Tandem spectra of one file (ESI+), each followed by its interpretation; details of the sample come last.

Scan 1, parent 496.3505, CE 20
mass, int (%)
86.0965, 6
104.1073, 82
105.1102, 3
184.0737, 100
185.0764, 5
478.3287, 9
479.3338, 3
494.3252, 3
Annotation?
Small ions: 104.1073 C5H14NO+, 86.0965 C5H12N+. tR 8.1 min.

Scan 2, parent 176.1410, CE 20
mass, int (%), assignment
118.0868, 100, C5H12NO2+ (loss of C2H6N2)
119.0902, 8, 
Annotation?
The ion is C7H18N3O2+. A better scan would help confirm this. tR 8.1 min.
Ranked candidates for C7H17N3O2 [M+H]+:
  10% 3-[bis(2-hydroxyethyl)amino]propanimidamide, N=C(N)CCN(CCO)CCO
  90% none of these

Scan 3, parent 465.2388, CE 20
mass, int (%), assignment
118.0861, 60, C5H12NO2+
203.1387, 54, C9H19N2O3+
235.1083, 100, C12H15N2O3+
235.1650, 88, C10H23N2O4+
263.1013, 73, 
376.1852, 56, C19H26N3O5+ (loss of C3H7NO2)
What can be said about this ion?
Ion formula probably C22H33N4O7+. A better scan would help confirm this. tR 8.1 min.

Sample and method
Source: Homo sapiens
Acquired on: Bruker Impact II QqTOF
Preparation in this study: Serum extracted with methanol and methyl tert-butyl ether, polar phase reconstituted in acetonitrile/water; HILIC (SeQuant ZIC-pHILIC) LC-MS/MS on Bruker Impact II QqTOF, data-dependent acquisition, positive mode.
Material: serum
Clinical group: compensated NAFLD-related cirrhosis
Method: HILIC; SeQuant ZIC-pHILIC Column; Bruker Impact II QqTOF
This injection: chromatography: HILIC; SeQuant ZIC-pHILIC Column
Project: Cirrhosis-related metabolomics study
